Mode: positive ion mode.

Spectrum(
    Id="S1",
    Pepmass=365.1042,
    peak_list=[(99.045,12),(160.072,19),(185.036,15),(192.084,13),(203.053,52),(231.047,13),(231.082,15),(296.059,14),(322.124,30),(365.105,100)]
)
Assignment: Tentative composition C12H22NaO11+. This scan alone may not settle the call. tR 20 s.
Fragment ions: 365.105 C12H22NaO11+ precursor | 231.082 C8H16NaO6+ | 99.045 C5H7O2+

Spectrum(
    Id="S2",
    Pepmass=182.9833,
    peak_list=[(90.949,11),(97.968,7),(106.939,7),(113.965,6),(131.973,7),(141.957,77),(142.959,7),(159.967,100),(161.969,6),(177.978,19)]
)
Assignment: Reads as inorganic or metal-containing ion. tR 23 s.

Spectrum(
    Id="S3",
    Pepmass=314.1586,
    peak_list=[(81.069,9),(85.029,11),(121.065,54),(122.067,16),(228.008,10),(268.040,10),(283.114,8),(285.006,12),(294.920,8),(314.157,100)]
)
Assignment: Ion formula C15H24NO6+; adduct and structure open. This scan alone may not settle the call. tR 25 s.
Fragment ions: 314.157 C15H24NO6+ precursor | 283.114 C14H19O6+ | 121.065 C8H9O+ | 85.029 C4H5O2+ | 81.069 C6H9+

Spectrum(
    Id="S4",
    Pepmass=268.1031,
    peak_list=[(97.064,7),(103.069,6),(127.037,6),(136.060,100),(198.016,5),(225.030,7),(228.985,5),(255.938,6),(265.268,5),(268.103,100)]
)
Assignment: [M+H]+ of C10H13N5O4; a weak lead is Adenosine, Nc1ncnc2c1ncn2C1OC(CO)C(O)C1O or something close to it. This scan alone may not settle the call. tR 30 s.
Fragment ions: 268.103 C10H14N5O4+ precursor | 127.037 C6H7O3+ | 97.064 C6H9O+
Candidates for C10H13N5O4 [M+H]+, with the chance of each: Adenosine, Nc1ncnc2c1ncn2C1OC(CO)C(O)C1O: 47% | 5-[(6-aminopurin-9-yl)methyl]oxolane-2,3,4-triol, Nc1ncnc2c1ncn2CC1OC(O)C(O)C1O: 3% | not listed: 50%

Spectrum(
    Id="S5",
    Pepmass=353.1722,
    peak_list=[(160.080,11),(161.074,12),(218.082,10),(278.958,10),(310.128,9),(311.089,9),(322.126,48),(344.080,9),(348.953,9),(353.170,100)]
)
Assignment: Tentative composition C17H25N2O6+. This scan alone may not settle the call. tR 37 s.

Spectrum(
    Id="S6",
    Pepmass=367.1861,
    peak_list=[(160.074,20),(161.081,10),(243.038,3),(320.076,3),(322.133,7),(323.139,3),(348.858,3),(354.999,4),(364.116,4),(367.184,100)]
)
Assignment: Ion formula C18H27N2O6+; adduct and structure open. This scan alone may not settle the call. tR 39 s.

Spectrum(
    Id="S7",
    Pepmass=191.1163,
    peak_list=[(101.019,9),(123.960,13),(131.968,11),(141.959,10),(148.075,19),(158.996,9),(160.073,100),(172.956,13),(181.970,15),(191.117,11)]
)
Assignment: Ion formula C11H15N2O+; adduct and structure open. This scan alone may not settle the call. Much of the strong signal is not assigned to this ion. tR 46 s.

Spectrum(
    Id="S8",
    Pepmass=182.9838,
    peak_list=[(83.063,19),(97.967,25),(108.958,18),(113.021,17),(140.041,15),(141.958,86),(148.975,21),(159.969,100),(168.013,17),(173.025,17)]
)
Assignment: Reads as inorganic or metal-containing ion. This scan alone may not settle the call. tR 62 s.

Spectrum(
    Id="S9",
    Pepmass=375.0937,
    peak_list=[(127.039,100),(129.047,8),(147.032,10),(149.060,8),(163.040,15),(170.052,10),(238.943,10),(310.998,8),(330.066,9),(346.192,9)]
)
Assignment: Tentative composition C15H19O11+. This scan alone may not settle the call. tR 64 s.
Fragment ions: 149.060 C9H9O2+ | 127.039 C6H7O3+

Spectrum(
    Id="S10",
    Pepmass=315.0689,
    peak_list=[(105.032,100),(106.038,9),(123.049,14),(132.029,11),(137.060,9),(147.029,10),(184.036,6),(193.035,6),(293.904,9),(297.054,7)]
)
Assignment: Tentatively 2-benzoyloxy-3,4,5-trihydroxyhexanedioic acid, O=C(OC(C(=O)O)C(O)C(O)C(O)C(=O)O)c1ccccc1 (C13H14O9, [M+H]+). This scan alone may not settle the call. tR 69 s.
Fragment ions: 193.035 C6H9O7+ | 147.029 C5H7O5+ | 137.060 C8H9O2+ | 105.032 C7H5O+
Candidates for C13H14O9 [M+H]+, with the chance of each: 2-benzoyloxy-3,4,5-trihydroxyhexanedioic acid, O=C(OC(C(=O)O)C(O)C(O)C(O)C(=O)O)c1ccccc1: 59% | not listed: 41%

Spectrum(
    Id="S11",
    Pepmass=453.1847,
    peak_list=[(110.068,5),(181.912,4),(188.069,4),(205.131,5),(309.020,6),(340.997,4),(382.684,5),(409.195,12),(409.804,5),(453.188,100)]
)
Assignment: Ion formula C21H29N2O9+; adduct and structure open. This scan alone may not settle the call. tR 76 s.

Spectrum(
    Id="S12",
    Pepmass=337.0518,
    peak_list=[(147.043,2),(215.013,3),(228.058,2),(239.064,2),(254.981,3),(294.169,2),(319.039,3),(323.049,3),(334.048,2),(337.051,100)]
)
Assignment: Ion formula C13H14NaO9+; adduct and structure open. Another ion of the same compound would help confirm this. tR 83 s.

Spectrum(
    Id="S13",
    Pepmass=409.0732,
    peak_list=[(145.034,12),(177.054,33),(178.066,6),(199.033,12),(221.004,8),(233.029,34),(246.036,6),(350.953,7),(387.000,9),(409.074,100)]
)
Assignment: Tentative composition C16H18NaO11+. tR 88 s.

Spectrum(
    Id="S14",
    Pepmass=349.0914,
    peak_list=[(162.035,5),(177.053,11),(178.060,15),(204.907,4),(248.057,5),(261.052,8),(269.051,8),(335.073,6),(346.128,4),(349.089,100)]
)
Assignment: Tentative composition C15H18NaO8+. Another ion of the same compound would help confirm this. tR 91 s.

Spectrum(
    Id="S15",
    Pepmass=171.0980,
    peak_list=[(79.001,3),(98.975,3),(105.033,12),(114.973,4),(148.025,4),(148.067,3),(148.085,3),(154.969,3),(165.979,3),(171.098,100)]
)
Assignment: Tentative composition C7H16NaO3+. Another ion of the same compound would help confirm this. tR 95 s.

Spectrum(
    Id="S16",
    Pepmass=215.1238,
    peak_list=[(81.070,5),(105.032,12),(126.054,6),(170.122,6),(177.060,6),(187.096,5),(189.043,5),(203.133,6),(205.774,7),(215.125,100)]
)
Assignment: Ion formula C9H20NaO4+; adduct and structure open. Another ion of the same compound would help confirm this. tR 100 s.

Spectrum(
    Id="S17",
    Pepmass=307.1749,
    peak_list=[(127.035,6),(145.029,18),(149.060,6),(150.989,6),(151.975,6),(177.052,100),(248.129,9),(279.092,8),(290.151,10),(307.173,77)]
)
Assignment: Likely formula C15H22N4O3 ([M+H]+, ion C15H23N4O3+). tR 103 s.
Fragment ions: 307.173 C15H23N4O3+ precursor | 290.151 C15H20N3O3+ | 248.129 C14H18NO3+ | 149.060 C9H9O2+ | 145.029 C9H5O2+
Candidates for C15H22N4O3 [M+H]+, with the chance of each: Feruloyl agmatine, COc1cc(C=CC(=O)NCCCCNC(=N)N)ccc1O: 22% | not listed: 78%

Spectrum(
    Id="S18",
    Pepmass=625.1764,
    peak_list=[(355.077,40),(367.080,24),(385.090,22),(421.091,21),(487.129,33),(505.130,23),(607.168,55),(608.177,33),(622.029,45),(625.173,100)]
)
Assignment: Tentative composition C28H33O16+. tR 118 s.
Fragment ions: 625.173 C28H33O16+ precursor | 607.168 C28H31O15+ | 505.130 C24H25O12+ | 487.129 C17H27O16+ | 385.090 C20H17O8+ | 367.080 C20H15O7+ | 355.077 C19H15O7+

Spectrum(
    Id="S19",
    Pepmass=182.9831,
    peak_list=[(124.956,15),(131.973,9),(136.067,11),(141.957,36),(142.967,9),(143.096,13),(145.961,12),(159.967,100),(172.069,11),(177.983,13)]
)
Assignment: Reads as inorganic or metal-containing ion. This scan alone may not settle the call. tR 118 s.

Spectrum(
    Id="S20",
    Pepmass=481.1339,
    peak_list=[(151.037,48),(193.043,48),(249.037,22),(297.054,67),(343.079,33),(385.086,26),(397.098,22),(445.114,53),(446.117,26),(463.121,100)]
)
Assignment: Tentative composition C22H25O12+. Another ion of the same compound would help confirm this. tR 124 s.
Fragment ions: 463.121 C22H23O11+ | 445.114 C22H21O10+ | 343.079 C18H15O7+ | 249.037 C12H9O6+ | 151.037 C8H7O3+

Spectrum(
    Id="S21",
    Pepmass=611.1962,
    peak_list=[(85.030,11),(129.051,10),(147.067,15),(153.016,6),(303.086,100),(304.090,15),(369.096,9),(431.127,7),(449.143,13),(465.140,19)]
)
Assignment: [M+H]+ of C28H34O15; a weak lead is Hesperidin, COc1ccc(C2CC(=O)c3c(O)cc(OC4OC(COC5OC(C)C(O)C(O)C5O)C(O)C(O)C4O)cc3O2)cc1O or something close to it. Likely class: Flavonoids. tR 130 s.
Fragment ions: 465.140 C22H25O11+ | 449.143 C22H25O10+ | 369.096 C20H17O7+ | 303.086 C16H15O6+
Candidates for C28H34O15 [M+H]+, with the chance of each: Hesperidin, COc1ccc(C2CC(=O)c3c(O)cc(OC4OC(COC5OC(C)C(O)C(O)C5O)C(O)C(O)C4O)cc3O2)cc1O: 65% | Clematin, COc1cc(C2CC(=O)c3c(O)cc(OC4OC(COC5OC(C)C(O)C(O)C5O)C(O)C(O)C4O)cc3O2)ccc1O: 4% | Neohesperidin, COc1ccc(C2CC(=O)c3c(O)cc(OC4OC(CO)C(O)C(O)C4OC4OC(C)C(O)C(O)C4O)cc3O2)cc1O: 4% | COc1ccc(C=CC(=O)c2c(O)cc(OC3OC(CO)C(O)C(O)C3OC3OC(C)C(O)C(O)C3O)cc2O)cc1O: 3% | not listed: 24%

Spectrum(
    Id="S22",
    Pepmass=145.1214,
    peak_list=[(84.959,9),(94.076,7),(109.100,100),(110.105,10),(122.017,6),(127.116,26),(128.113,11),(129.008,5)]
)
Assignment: Likely formula C8H16O2 ([M+H]+, ion C8H17O2+). This scan alone may not settle the call. tR 133 s.
Fragment ions: 109.100 C8H13+

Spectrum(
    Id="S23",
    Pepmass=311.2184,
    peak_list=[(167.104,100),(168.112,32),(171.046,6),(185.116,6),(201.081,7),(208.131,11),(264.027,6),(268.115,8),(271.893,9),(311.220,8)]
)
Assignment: Tentative composition C16H32NaO4+. This scan alone may not settle the call. tR 133 s.
Fragment ions: 311.220 C16H32NaO4+ precursor | 167.104 C8H16NaO2+

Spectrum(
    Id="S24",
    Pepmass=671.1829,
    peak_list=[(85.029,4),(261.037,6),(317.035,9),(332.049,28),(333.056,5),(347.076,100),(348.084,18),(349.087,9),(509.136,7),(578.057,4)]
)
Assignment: Likely formula C29H34O18 ([M+H]+, ion C29H35O18+). tR 134 s.
Fragment ions: 347.076 C17H15O8+ | 261.037 C13H9O6+ | 85.029 C4H5O2+
Candidates for C29H34O18 [M+H]+, with the chance of each: COc1cc(-c2oc3cc(O)c(OC)c(O)c3c(=O)c2OC2OC(COC3OC(CO)C(O)C(O)C3O)C(O)C(O)C2O)ccc1O: 8% | Limocitrin 3-O-sophoroside, COc1cc(-c2oc3c(OC)c(O)cc(O)c3c(=O)c2OC2OC(CO)C(O)C(O)C2OC2OC(CO)C(O)C(O)C2O)ccc1O: 3% | COc1cc(-c2oc3c(OC)c(O)cc(O)c3c(=O)c2OC2OC(COC3OC(CO)C(O)C(O)C3O)C(O)C(O)C2O)ccc1O (in silico): 3% | not listed: 86%

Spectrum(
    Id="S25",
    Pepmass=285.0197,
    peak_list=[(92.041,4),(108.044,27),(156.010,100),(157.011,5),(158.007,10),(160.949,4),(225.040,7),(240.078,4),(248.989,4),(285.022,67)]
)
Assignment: Likely Sulfachloropyridazine, Nc1ccc(S(=O)(=O)Nc2ccc(Cl)nn2)cc1 (C10H9ClN4O2S, [M+H]+). tR 135 s.
Fragment ions: 285.022 C10H10ClN4O2S+ precursor | 225.040 C10H10ClN2O2+ | 156.010 C6H6NO2S+ (*S(=O)(=O)c1ccc(N)cc1) | 108.044 C6H6NO+
Candidates for C10H9ClN4O2S [M+H]+, with the chance of each: Sulfachloropyridazine, Nc1ccc(S(=O)(=O)Nc2ccc(Cl)nn2)cc1: 87% | Sulfaclozine, Nc1ccc(S(=O)(=O)Nc2cncc(Cl)n2)cc1: 4% | not listed: 9%

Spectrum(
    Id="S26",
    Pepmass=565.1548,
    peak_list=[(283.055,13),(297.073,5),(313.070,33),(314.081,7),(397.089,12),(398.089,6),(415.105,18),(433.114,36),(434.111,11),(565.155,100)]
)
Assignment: [M+H]+ of C26H28O14; a weak lead is O=c1cc(-c2ccc(O)cc2)oc2c(C3OC(CO)C(O)C(O)C3OC3OC(CO)C(O)C3O)c(O)cc(O)c12 or something close to it. tR 137 s.
Fragment ions: 565.155 C26H29O14+ precursor | 433.114 C21H21O10+ | 415.105 C14H23O14+ | 397.089 C21H17O8+ | 313.070 C17H13O6+ | 297.073 C17H13O5+
Candidates for C26H28O14 [M+H]+, with the chance of each: Isovitexin 2''-O-arabinoside, O=c1cc(-c2ccc(O)cc2)oc2cc(O)c(C3OC(CO)C(O)C(O)C3OC3OCC(O)C(O)C3O)c(O)c12: 10% | O=c1cc(-c2ccc(O)cc2)oc2c(C3OC(CO)C(O)C(O)C3OC3OCC(O)C(O)C3O)c(O)cc(O)c12: 6% | O=c1cc(-c2ccc(O)cc2)oc2c(C3OC(CO)C(O)C(O)C3OC3OC(CO)C(O)C3O)c(O)cc(O)c12: 4% | not listed: 80%

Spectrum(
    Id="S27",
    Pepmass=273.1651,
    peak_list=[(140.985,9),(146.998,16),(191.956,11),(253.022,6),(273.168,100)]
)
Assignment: Ion formula C12H26NaO5+; adduct and structure open. Another ion of the same compound would help confirm this. tR 142 s.

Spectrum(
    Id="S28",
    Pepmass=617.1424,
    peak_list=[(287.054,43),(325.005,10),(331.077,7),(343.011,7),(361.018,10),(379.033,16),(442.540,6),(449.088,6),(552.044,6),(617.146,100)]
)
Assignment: Tentative composition C27H30NaO15+. This scan alone may not settle the call. tR 143 s.
Fragment ions: 617.146 C27H30NaO15+ precursor | 325.005 C9H9O13+

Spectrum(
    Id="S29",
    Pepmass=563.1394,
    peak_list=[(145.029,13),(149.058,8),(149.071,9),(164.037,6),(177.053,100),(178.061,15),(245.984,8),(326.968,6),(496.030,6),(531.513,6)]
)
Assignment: Tentative composition C26H27O14+. This scan alone may not settle the call. tR 145 s.
Fragment ions: 177.053 C10H9O3+ | 149.058 C9H9O2+ | 145.029 C9H5O2+
Candidates for C26H26O14 [M+H]+, with the chance of each: COc1cc(C=CC(=O)OC(C(=O)O)C(O)C(OC(=O)C=Cc2ccc(O)c(OC)c2)C(O)C(=O)O)ccc1O: 19% | COc1cc(C=CC(=O)OC(C(=O)O)C(O)C(O)C(OC(=O)C=Cc2ccc(O)c(OC)c2)C(=O)O)ccc1O (in silico): 6% | not listed: 75%

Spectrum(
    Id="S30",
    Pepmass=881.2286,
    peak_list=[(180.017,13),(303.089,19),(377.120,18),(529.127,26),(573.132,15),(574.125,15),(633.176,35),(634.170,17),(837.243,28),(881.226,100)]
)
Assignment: Tentative composition C37H46NaO23+. Another ion of the same compound would help confirm this. tR 147 s.
Fragment ions: 881.226 C37H46NaO23+ precursor | 837.243 C36H46NaO21+ | 573.132 C20H29O19+ | 303.089 C9H19O11+

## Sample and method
Source: Citrus sinensis
Mass spectrometer: maXis 4G
Extract: ethanol (100%)
Material: leaf
Dataset: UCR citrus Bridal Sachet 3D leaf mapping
